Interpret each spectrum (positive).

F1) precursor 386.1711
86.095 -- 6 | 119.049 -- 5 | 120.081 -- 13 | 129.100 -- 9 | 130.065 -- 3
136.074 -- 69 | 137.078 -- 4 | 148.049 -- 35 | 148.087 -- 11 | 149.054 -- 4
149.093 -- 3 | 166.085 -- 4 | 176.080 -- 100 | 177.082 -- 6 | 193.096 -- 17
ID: By mass alone: 86.095 C5H12N+. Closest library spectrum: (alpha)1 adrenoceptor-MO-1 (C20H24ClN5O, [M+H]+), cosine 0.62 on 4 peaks; too weak to name it. RT 3.0 min.

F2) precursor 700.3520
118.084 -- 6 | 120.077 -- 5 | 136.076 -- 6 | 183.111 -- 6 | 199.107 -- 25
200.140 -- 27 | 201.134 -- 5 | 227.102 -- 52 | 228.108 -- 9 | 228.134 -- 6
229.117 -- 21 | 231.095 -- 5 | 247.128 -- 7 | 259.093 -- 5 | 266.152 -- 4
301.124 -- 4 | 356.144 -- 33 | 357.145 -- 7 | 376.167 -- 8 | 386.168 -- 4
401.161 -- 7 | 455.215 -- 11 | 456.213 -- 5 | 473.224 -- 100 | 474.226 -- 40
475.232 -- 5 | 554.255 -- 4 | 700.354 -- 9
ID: Unknown. RT 3.0 min.

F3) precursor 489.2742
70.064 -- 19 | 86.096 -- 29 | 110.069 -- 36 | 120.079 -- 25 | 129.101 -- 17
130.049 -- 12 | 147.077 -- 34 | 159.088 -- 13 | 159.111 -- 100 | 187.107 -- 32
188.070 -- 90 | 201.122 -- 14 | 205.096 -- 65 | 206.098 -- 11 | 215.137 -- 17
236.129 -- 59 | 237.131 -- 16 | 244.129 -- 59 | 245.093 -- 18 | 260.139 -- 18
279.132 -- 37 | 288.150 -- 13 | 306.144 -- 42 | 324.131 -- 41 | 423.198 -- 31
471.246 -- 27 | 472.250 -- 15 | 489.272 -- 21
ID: By mass alone: 130.049 C5H8NO3+, 120.079 C8H10N+, 86.096 C5H12N+, 70.064 C4H8N+. Possible markers: 120.079 (phenylalanine immonium), 86.096 (leucine or isoleucine immonium), 70.064 (proline immonium). RT 3.0 min.

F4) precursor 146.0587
65.039 -- 4 | 89.036 -- 3 | 90.043 -- 7 | 91.053 -- 100 (C7H7+ (C2HNO lost)) | 92.058 -- 9
106.003 -- 7 | 117.056 -- 44 (C8H7N+•) | 118.062 -- 78 | 119.069 -- 10
ID: Tentative composition C9H8NO+. A better scan would help confirm this. RT 3.1 min.

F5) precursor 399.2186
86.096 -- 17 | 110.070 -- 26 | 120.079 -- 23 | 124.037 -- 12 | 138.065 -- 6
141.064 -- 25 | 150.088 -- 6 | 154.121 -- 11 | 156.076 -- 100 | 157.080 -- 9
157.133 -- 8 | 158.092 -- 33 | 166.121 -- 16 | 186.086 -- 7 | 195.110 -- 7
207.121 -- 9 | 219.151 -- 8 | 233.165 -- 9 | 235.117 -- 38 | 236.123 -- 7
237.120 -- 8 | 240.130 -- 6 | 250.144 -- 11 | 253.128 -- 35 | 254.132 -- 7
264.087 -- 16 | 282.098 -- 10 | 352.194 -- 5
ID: By mass alone: 157.133 C8H17N2O+, 141.064 C6H9N2O2+, 120.079 C8H10N+, 86.096 C5H12N+. Possible markers: 120.079 (phenylalanine immonium), 86.096 (leucine or isoleucine immonium). RT 3.1 min.

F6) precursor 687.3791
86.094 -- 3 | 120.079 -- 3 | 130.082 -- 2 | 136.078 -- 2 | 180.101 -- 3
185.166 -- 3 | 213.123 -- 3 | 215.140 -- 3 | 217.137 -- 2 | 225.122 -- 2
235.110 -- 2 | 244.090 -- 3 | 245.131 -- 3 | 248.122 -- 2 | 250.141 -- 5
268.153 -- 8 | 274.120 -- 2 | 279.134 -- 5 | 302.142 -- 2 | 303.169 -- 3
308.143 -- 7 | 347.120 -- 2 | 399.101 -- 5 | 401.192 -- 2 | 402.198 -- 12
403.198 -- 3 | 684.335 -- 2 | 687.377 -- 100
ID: By mass alone: 120.079 C8H10N+. Possible markers: 120.079 (phenylalanine immonium). RT 3.4 min.

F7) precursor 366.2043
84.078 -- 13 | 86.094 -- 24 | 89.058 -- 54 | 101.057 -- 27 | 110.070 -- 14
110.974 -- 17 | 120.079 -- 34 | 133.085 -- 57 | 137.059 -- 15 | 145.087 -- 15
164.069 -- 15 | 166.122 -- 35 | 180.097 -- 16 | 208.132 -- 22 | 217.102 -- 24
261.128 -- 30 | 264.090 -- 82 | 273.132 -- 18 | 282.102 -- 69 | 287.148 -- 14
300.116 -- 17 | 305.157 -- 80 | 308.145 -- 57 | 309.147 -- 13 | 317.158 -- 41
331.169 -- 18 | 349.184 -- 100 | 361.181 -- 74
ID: By mass alone: 166.122 C10H16NO+, 137.059 C8H9O2+, 89.058 C4H9O2+. Possible markers: 89.058 (polyethylene glycol unit). RT 3.4 min.

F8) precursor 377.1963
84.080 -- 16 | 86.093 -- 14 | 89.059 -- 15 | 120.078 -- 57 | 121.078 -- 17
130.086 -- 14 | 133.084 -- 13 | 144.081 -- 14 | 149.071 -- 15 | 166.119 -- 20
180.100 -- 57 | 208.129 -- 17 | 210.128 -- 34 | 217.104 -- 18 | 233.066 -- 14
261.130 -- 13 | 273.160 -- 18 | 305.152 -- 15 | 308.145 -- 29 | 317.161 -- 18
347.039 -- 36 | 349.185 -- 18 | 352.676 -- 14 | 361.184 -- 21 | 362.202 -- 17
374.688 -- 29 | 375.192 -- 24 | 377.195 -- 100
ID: By mass alone: 130.086 C6H12NO2+, 89.059 C4H9O2+, 84.080 C5H10N+. Possible markers: 89.059 (polyethylene glycol unit), 84.080 (lysine or pipecolate immonium). RT 3.4 min.

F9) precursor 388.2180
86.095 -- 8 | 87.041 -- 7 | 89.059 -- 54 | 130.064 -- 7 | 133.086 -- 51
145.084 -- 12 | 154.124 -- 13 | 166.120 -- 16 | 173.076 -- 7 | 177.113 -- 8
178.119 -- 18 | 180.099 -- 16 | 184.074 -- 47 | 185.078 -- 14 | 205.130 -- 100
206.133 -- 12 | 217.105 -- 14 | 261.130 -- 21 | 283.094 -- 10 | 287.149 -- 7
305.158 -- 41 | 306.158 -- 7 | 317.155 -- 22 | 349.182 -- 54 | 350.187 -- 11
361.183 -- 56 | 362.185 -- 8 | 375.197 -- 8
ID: By mass alone: 130.064 C9H8N+, 89.059 C4H9O2+, 86.095 C5H12N+. Possible markers: 89.059 (polyethylene glycol unit). RT 3.5 min.

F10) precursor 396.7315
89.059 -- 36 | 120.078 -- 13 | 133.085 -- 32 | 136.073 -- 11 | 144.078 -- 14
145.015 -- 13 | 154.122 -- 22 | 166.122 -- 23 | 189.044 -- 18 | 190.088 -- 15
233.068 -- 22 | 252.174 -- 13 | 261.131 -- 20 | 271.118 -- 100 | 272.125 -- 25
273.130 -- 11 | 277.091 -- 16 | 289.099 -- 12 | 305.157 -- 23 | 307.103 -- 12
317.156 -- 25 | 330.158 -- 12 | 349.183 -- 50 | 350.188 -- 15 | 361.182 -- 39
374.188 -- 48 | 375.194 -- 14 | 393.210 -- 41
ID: By mass alone: 154.122 C9H16NO+, 89.059 C4H9O2+. Possible markers: 89.059 (polyethylene glycol unit). RT 3.5 min.

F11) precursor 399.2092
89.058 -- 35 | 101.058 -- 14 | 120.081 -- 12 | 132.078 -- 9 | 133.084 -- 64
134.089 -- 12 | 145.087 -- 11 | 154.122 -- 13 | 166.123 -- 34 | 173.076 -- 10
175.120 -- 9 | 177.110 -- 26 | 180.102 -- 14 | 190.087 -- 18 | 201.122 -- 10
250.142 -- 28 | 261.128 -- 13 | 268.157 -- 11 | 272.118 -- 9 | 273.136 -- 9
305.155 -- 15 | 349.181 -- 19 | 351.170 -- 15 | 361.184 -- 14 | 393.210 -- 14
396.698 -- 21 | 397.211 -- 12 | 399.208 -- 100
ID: By mass alone: 154.122 C9H16NO+, 89.058 C4H9O2+. Possible markers: 89.058 (polyethylene glycol unit). RT 3.5 min.

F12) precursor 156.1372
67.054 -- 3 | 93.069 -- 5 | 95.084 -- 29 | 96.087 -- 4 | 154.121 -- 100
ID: The ion is C9H18NO+. RT 3.5 min.

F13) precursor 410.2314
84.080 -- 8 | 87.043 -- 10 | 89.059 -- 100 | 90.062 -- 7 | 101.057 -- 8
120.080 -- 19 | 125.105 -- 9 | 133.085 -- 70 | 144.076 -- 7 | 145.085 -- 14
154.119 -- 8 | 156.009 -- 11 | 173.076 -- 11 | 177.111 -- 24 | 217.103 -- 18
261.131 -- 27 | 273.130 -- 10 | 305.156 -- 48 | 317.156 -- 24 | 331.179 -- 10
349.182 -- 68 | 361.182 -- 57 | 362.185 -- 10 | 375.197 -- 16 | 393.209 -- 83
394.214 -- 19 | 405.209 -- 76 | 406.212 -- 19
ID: By mass alone: 125.105 C7H13N2+, 120.080 C8H10N+, 89.059 C4H9O2+, 87.043 C4H7O2+, 84.080 C5H10N+. Possible markers: 120.080 (phenylalanine immonium), 89.059 (polyethylene glycol unit). RT 3.5 min.

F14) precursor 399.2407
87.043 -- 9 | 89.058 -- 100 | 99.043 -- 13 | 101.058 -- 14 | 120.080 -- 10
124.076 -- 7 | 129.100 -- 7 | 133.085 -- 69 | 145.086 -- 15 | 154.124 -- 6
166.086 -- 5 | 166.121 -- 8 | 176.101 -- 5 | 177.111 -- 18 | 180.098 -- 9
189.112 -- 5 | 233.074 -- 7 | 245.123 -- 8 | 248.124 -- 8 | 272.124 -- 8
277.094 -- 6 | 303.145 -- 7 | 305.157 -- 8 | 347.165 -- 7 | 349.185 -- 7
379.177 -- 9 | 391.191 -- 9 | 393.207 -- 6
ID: By mass alone: 145.086 C7H13O3+, 124.076 C7H10NO+, 120.080 C8H10N+, 99.043 C5H7O2+, 89.058 C4H9O2+, 87.043 C4H7O2+. Possible markers: 89.058 (polyethylene glycol unit). RT 3.5 min.

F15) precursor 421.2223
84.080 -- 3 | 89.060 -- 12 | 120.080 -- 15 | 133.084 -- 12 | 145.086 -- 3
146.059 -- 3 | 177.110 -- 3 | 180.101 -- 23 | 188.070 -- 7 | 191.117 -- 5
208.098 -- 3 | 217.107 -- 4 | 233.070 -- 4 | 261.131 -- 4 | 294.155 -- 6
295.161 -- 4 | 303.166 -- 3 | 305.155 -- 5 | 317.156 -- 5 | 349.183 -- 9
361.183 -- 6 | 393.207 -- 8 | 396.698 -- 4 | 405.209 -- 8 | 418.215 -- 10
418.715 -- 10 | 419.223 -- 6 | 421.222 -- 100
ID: By mass alone: 120.080 C8H10N+, 84.080 C5H10N+. Possible markers: 120.080 (phenylalanine immonium). RT 3.6 min.

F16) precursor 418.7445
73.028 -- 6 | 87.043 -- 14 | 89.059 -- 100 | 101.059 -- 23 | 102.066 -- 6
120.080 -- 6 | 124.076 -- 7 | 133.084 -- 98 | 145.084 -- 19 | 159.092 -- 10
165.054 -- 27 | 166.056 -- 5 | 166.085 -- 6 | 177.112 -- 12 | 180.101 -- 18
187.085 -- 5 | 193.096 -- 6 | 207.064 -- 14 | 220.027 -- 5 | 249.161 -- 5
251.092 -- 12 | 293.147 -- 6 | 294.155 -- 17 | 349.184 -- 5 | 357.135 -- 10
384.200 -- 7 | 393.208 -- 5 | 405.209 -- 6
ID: By mass alone: 120.080 C8H10N+, 89.059 C4H9O2+, 87.043 C4H7O2+, 73.028 C3H5O2+. Possible markers: 89.059 (polyethylene glycol unit). RT 3.6 min.

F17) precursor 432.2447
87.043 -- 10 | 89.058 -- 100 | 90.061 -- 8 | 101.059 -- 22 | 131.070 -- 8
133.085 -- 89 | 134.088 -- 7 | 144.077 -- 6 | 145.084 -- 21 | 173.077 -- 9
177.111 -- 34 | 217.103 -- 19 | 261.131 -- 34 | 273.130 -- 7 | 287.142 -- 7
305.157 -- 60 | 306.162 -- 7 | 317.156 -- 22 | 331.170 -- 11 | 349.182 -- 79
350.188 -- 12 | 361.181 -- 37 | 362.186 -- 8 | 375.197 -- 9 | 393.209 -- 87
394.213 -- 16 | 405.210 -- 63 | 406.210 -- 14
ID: By mass alone: 131.070 C6H11O3+, 89.058 C4H9O2+, 87.043 C4H7O2+. Possible markers: 89.058 (polyethylene glycol unit). RT 3.6 min.

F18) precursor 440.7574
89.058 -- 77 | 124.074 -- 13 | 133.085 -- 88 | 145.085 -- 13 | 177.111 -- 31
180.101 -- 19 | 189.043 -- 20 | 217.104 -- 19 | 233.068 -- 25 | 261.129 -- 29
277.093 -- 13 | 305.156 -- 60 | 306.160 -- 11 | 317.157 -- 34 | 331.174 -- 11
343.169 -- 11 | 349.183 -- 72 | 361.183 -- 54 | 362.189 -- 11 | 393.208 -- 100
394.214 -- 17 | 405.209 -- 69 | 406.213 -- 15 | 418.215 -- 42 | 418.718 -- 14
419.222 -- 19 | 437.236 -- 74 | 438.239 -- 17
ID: By mass alone: 145.085 C7H13O3+, 133.085 C6H13O3+, 89.058 C4H9O2+. Possible markers: 133.085 (polyethylene glycol unit), 89.058 (polyethylene glycol unit). RT 3.6 min.

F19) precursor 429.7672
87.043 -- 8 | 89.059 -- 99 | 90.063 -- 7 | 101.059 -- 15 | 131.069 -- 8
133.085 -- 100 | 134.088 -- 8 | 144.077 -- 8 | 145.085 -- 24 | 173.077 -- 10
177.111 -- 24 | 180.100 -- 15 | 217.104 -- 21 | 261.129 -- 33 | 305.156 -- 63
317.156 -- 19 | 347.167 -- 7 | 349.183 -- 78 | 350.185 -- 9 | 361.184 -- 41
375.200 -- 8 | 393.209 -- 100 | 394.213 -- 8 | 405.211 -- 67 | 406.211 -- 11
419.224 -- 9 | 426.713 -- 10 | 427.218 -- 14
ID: By mass alone: 89.059 C4H9O2+, 87.043 C4H7O2+. Possible markers: 89.059 (polyethylene glycol unit). RT 3.6 min.

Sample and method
Sample origin: Homo sapiens
Acquired on: maXis
Preparation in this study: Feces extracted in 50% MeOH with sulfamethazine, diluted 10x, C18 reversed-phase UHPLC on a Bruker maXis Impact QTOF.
Method: C18 RP-UHPLC, Bruker maXis Impact
Treatment: no buffer
Extract: 50% methanol
Clinical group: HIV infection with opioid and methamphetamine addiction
Material: feces
Data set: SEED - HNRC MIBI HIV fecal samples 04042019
Tags: CMI, SEED, HIV, fecal, Human
Repository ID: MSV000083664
